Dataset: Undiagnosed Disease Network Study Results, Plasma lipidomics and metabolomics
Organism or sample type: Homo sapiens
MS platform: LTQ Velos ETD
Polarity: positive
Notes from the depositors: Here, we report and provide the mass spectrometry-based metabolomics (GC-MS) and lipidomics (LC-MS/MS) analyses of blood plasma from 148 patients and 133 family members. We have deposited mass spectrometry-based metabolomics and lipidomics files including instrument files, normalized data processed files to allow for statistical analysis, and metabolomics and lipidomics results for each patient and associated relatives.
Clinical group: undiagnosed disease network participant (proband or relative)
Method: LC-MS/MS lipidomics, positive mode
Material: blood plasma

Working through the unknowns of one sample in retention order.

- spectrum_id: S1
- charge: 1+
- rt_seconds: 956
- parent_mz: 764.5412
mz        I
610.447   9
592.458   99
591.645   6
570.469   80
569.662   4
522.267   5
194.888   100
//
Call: Tentative composition C40H79NO10P+. This scan alone may not settle the call.

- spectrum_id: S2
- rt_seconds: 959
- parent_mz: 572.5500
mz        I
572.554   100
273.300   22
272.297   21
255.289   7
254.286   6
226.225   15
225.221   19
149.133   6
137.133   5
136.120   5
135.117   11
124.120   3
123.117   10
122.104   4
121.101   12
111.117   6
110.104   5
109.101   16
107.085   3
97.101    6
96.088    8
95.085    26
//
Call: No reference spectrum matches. Formula: undetermined. Small ions: 149.133 C11H17+, 137.133 C10H17+, 135.117 C10H15+, 123.117 C9H15+, 121.101 C9H13+, 111.117 C8H15+, 109.101 C8H13+, 107.085 C8H11+, 97.101 C7H13+, 95.085 C7H11+.

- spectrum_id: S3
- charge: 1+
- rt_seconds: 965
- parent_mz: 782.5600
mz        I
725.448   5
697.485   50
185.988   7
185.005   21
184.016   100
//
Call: Tentative composition C44H79NO8P+. What was isolated is the M+2 isotope of that ion. Confidence 0.55.

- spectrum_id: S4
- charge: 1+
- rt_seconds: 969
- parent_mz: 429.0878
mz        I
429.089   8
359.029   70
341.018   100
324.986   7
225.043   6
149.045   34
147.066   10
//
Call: Likely siloxane background ion. Confidence 0.95.

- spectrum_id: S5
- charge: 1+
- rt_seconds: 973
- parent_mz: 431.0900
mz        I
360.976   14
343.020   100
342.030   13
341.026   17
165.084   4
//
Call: Likely inorganic or metal-containing ion. This scan alone may not settle the call. Confidence 0.78.

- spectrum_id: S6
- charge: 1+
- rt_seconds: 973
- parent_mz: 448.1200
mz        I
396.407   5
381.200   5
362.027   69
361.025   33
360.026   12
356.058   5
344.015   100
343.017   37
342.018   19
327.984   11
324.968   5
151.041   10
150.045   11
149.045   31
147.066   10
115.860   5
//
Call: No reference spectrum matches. Formula: undetermined. Small ions: 149.045 C5H9O5+, 147.066 C6H11O4+.

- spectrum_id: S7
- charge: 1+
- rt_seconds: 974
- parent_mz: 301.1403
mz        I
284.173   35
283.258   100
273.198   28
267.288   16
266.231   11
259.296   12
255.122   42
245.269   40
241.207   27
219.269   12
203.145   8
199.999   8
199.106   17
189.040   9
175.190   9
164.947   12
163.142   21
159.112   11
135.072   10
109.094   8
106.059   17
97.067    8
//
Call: Composition C16H22NaO4+; not identified further. This ion alone may not settle the call.

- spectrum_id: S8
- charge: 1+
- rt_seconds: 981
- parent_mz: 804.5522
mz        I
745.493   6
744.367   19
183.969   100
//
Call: Tentative composition C46H79NO8P+. This scan alone may not settle the call. Much of the strong signal is not assigned to this ion.
